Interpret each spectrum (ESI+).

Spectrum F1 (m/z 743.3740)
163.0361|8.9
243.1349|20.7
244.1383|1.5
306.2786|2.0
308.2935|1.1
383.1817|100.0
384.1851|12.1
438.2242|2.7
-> Ion formula probably C42H56NaO10+. Class: Naphthopyrans. Confidence 0.87. Retention time: 5.3 min.
Fragment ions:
- 163.0361 C7H8NaO3+
- 243.1349 C14H20NaO2+
- 383.1817 C21H28NaO5+

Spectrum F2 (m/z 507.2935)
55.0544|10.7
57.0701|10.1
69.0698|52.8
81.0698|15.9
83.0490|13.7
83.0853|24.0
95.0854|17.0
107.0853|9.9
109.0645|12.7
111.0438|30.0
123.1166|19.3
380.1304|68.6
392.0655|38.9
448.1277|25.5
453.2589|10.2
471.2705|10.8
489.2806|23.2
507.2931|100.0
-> Ion formula probably C28H43O8+. This scan alone may not settle the call. Confidence 0.86. Retention time: 5.4 min.
Fragment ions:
- 55.0544 C4H7+
- 57.0701 C4H9+
- 69.0698 C5H9+
- 81.0698 C6H9+
- 83.0490 C5H7O+
- 83.0853 C6H11+
- 95.0854 C7H11+
- 107.0853 C8H11+
- 109.0645 C7H9O+
- 111.0438 C6H7O2+
- 123.1166 C9H15+
- 507.2931 C28H43O8+ precursor

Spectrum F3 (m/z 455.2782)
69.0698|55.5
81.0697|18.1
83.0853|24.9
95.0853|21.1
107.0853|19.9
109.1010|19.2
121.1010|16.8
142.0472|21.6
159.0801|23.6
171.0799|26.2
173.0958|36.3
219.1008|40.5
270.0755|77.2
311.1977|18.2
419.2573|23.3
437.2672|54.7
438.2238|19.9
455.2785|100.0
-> Ion formula C28H39O5+; adduct and structure open. Confidence 0.99. Retention time: 5.4 min.
Fragment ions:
- 69.0698 C5H9+
- 81.0697 C6H9+
- 83.0853 C6H11+
- 95.0853 C7H11+
- 107.0853 C8H11+
- 109.1010 C8H13+
- 159.0801 C11H11O+
- 171.0799 C12H11O+
- 173.0958 C12H13O+
- 219.1008 C13H15O3+
- 419.2573 C28H35O3+
- 437.2672 C28H37O4+
- 455.2785 C28H39O5+ precursor

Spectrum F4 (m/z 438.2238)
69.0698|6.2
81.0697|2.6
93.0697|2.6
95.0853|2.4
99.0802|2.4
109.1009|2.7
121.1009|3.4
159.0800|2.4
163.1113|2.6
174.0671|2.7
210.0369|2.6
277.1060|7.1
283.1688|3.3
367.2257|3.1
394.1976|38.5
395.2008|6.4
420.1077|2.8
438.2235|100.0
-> Likely formula C24H33NO5 ([M+Na]+, ion C24H33NNaO5+). Confidence 0.90. Retention time: 5.4 min.
Fragment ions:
- 69.0698 C5H9+
- 81.0697 C6H9+
- 93.0697 C7H9+
- 95.0853 C7H11+
- 99.0802 C6H11O+
- 109.1009 C8H13+
- 159.0800 C11H11O+
- 163.1113 C11H15O+
- 210.0369 C7H9NNaO5+
- 277.1060 C15H17O5+
- 283.1688 C19H23O2+
- 367.2257 C24H31O3+
- 394.1976 C22H29NNaO4+
- 438.2235 C24H33NNaO5+ precursor

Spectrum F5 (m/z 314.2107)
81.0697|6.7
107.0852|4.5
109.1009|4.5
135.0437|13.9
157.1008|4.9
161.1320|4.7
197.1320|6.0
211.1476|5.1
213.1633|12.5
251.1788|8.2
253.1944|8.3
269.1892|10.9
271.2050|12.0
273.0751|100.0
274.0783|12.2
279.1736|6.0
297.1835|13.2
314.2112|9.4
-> Ion formula probably C20H28NO2+. Some main peaks are unassigned, so the spectrum may be mixed. Retention time: 5.4 min.

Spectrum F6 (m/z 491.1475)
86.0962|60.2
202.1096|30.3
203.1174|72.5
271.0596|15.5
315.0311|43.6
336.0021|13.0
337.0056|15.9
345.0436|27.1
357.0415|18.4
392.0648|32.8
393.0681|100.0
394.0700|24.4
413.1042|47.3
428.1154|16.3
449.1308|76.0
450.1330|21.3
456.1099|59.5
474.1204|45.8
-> Reads as metal adduct ion. Confidence 0.55. Retention time: 5.4 min.

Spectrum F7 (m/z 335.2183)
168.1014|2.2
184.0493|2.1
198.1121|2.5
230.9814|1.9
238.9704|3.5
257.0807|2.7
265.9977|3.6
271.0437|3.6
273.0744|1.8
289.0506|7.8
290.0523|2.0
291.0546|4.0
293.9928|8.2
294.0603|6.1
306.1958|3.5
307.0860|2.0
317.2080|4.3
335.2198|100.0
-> Likely formula C18H32O4 ([M+Na]+, ion C18H32NaO4+). Retention time: 5.4 min.

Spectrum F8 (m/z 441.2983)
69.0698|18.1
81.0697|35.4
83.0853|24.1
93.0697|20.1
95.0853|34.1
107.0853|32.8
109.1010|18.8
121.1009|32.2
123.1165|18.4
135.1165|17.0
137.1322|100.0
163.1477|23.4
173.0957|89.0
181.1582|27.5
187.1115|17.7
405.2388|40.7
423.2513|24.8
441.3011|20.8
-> Ion formula probably C28H41O4+. Confidence 0.78. Retention time: 5.4 min.
Fragment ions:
- 69.0698 C5H9+
- 81.0697 C6H9+
- 83.0853 C6H11+
- 93.0697 C7H9+
- 95.0853 C7H11+
- 107.0853 C8H11+
- 109.1010 C8H13+
- 123.1165 C9H15+
- 135.1165 C10H15+
- 137.1322 C10H17+
- 163.1477 C12H19+
- 173.0957 C12H13O+
- 181.1582 C12H21O+
- 187.1115 C13H15O+
- 441.3011 C28H41O4+ precursor

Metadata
Source: Alternaria
Instrument: Q Exactive
Preparation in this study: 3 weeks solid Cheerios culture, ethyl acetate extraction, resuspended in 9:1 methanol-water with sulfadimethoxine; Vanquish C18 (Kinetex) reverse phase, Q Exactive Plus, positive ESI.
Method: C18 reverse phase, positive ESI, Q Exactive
Material: fungal culture extract
Extract: ethyl acetate
Time: 3 weeks
Title: Chemical and Genetic Fungal Diversity
Keywords: LCMS, ALTERNARIA
